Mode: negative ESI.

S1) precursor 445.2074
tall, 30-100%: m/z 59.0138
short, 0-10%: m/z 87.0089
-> Ion formula probably C21H33O10-. A better scan would help confirm this. Confidence 0.84. The spectrum may be mixed. Observed at 414 s. Collision energy 30.
Annotated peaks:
- 59.0138 C2H3O2-

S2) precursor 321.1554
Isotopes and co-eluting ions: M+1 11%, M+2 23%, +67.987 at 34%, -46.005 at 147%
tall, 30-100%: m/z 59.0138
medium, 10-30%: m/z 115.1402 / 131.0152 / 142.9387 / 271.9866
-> Composition C14H25O8-; not identified further. A better scan would help confirm this. Confidence 0.96. Observed at 414 s. Collision energy 30.
Annotated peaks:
- 59.0138 C2H3O2-

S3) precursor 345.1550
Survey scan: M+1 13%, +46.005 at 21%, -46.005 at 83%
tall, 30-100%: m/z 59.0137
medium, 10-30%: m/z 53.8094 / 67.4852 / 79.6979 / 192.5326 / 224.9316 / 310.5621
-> Composition C16H25O8-; not identified further. A better scan would help confirm this. Confidence 0.96. Observed at 414 s. Collision energy 30.
Annotated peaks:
- 59.0137 C2H3O2-

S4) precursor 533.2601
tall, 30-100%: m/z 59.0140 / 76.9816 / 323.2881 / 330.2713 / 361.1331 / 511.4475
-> Ion formula probably C25H41O12-. This ion alone may not settle the call. The spectrum may be mixed. Observed at 414 s. Collision energy 30.

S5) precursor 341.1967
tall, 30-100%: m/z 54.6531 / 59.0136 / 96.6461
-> Composition C18H29O6-; not identified further. A better scan would help confirm this. The spectrum may be mixed. Observed at 414 s. Collision energy 30.

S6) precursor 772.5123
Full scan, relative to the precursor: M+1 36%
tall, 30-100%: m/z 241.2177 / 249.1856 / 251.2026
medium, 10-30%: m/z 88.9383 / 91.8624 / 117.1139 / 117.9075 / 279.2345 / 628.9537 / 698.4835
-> Ion formula probably C41H75NO10P-. Observed at 415 s. Collision energy 30.
Annotated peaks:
- 249.1856 C16H25O2-
- 241.2177 C15H29O2-

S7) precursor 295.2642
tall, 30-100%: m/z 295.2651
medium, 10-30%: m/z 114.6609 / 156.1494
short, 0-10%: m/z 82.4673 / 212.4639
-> Ion formula probably C19H35O2-. A better scan would help confirm this. The spectrum may be mixed. Observed at 415 s. Collision energy 30.

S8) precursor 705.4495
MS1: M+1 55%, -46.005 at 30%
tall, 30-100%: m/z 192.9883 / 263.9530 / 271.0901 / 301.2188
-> Composition C40H66O8P-; not identified further. A better scan would help confirm this. Observed at 415 s. Collision energy 30.

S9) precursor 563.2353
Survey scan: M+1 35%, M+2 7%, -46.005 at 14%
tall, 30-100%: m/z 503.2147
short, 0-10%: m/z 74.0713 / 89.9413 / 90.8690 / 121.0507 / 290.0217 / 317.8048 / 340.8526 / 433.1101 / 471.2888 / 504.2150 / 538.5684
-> Mass differences fit C2H4O2 to 503.2147. Formula candidates: C25H39O14- (score 0.17, explains 42%). Observed at 415 s. Collision energy 30.

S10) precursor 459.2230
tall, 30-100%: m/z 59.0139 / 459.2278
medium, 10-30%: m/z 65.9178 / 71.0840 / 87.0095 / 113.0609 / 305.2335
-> Ion formula probably C22H35O10-. A better scan would help confirm this. Confidence 0.89. The spectrum may be mixed. Observed at 416 s. Collision energy 30.
Annotated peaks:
- 459.2278 precursor
- 113.0609 C6H9O2-
- 87.0095 C3H3O3-
- 59.0139 C2H3O2-

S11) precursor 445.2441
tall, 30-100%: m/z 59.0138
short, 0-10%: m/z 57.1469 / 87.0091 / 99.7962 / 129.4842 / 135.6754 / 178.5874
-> Ion formula probably C22H37O9-. A better scan would help confirm this. Confidence 0.89. The spectrum may be mixed. Observed at 416 s. Collision energy 30.
Annotated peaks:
- 87.0091 C3H3O3-
- 59.0138 C2H3O2-

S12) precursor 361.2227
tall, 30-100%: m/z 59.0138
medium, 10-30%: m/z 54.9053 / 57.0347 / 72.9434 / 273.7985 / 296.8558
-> Ion formula probably C18H33O7-. Confidence 0.88. The spectrum may be mixed. Observed at 416 s. Collision energy 30.
Annotated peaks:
- 59.0138 C2H3O2-
- 57.0347 C3H5O-

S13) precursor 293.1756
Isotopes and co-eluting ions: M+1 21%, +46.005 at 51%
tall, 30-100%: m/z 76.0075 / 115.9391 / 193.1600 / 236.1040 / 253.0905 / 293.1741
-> Composition C17H25O4-; not identified further. Observed at 417 s. Collision energy 30.

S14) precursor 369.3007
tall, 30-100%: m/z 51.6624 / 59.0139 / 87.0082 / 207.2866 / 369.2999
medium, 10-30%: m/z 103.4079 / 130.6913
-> Composition C22H41O4-; not identified further. The spectrum may be mixed. Observed at 417 s. Collision energy 30.

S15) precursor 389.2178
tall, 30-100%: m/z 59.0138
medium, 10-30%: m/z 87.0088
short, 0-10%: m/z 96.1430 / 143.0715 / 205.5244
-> Composition C19H33O8-; not identified further. Confidence 0.95. The spectrum may be mixed. Observed at 417 s. Collision energy 30.
Annotated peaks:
- 143.0715 C7H11O3-
- 87.0088 C3H3O3-
- 59.0138 C2H3O2-

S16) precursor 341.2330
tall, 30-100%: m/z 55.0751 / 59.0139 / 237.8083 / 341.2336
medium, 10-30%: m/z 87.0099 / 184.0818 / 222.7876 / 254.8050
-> Composition C19H33O5-; not identified further. A better scan would help confirm this. The spectrum may be mixed. Observed at 417 s. Collision energy 30.

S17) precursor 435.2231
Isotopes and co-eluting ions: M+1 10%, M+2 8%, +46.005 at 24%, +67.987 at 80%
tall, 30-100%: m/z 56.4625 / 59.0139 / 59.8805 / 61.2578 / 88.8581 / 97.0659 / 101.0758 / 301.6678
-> Ion formula probably C20H35O10-. A better scan would help confirm this. Much of the strong signal is not assigned to this ion. Observed at 418 s. Collision energy 30.

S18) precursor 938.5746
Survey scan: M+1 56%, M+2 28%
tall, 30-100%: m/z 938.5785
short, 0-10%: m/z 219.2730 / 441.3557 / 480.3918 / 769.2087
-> Ion formula probably C50H85NO13P-. A better scan would help confirm this. Observed at 418 s. Collision energy 30.

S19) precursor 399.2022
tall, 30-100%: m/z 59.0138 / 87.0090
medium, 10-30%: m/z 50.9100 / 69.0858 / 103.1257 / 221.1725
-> Ion formula probably C20H31O8-. A better scan would help confirm this. Confidence 0.89. The spectrum may be mixed. Observed at 418 s. Collision energy 30.
Annotated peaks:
- 87.0090 C3H3O3-
- 59.0138 C2H3O2-

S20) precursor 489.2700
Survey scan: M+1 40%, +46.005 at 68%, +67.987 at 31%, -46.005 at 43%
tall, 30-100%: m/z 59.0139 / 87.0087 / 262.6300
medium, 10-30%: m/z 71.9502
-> Ion formula probably C24H41O10-. This ion alone may not settle the call. Confidence 0.87. Observed at 419 s. Collision energy 30.
Annotated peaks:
- 87.0087 C3H3O3-
- 59.0139 C2H3O2-

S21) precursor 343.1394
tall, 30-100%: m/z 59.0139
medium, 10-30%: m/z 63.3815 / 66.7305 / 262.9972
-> Composition C16H23O8-; not identified further. A better scan would help confirm this. Confidence 0.95. The spectrum may be mixed. Observed at 419 s. Collision energy 30.
Annotated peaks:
- 59.0139 C2H3O2-

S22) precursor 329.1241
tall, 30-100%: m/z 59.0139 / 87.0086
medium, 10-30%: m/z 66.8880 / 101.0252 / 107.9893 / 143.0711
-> Composition C15H21O8-; not identified further. A better scan would help confirm this. Confidence 0.93. The spectrum may be mixed. Observed at 419 s. Collision energy 30.
Annotated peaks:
- 143.0711 C7H11O3- (loss of C8H10O5)
- 101.0252 C4H5O3-
- 87.0086 C3H3O3-
- 59.0139 C2H3O2-

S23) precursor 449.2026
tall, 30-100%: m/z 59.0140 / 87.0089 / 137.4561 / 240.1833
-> Ion formula probably C20H33O11-. This ion alone may not settle the call. Confidence 0.73. The spectrum may be mixed. Observed at 419 s. Collision energy 30.
Annotated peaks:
- 87.0089 C3H3O3-
- 59.0140 C2H3O2-

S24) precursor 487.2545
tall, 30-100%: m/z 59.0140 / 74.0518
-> Composition C24H39O10-; not identified further. A better scan would help confirm this. Confidence 0.92. The spectrum may be mixed. Observed at 419 s. Collision energy 30.
Annotated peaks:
- 59.0140 C2H3O2-

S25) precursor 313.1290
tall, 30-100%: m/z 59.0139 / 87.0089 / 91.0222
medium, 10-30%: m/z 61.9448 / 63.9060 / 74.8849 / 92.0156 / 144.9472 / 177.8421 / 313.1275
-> Composition C15H21O7-; not identified further. This ion alone may not settle the call. The spectrum may be mixed. Observed at 420 s. Collision energy 30.

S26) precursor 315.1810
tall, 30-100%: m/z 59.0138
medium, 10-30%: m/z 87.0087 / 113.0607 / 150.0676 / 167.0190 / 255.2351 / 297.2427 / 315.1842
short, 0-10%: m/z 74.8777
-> Ion formula probably C16H27O6-. Confidence 0.65. The spectrum may be mixed. Observed at 420 s. Collision energy 30.
Annotated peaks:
- 315.1842 precursor
- 150.0676 C9H10O2-•
- 113.0607 C6H9O2-
- 87.0087 C3H3O3-
- 59.0138 C2H3O2-

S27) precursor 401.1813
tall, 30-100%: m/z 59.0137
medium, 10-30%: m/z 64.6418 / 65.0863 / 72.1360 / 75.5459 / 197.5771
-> Composition C19H29O9-; not identified further. A better scan would help confirm this. Confidence 0.94. The spectrum may be mixed. Observed at 420 s. Collision energy 30.
Annotated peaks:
- 59.0137 C2H3O2-

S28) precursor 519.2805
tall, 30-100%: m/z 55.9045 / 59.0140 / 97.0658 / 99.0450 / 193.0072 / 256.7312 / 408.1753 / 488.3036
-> Ion formula probably C25H43O11-. A better scan would help confirm this. Much of the strong signal is not assigned to this ion. The spectrum may be mixed. Observed at 420 s. Collision energy 30.

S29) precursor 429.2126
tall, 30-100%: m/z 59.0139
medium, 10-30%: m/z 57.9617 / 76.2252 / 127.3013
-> Ion formula probably C21H33O9-. A better scan would help confirm this. Confidence 0.89. The spectrum may be mixed. Observed at 420 s. Collision energy 30.
Annotated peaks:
- 59.0139 C2H3O2-

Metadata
Source: Caenorhabditis elegans
MS platform: Thermo Orbitrap ID-X Tribrid
Preparation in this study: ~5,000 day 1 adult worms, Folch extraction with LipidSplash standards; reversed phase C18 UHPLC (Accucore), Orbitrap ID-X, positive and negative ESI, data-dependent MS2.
This injection: material: whole worms (day 1 adults); genotype: osm-8(dr170) ptr-23(dr180) double mutant; medium: NGM plates with OP50, 51 mM NaCl; time: day 1 adult; method: negative mode lipidomics, C18
Title: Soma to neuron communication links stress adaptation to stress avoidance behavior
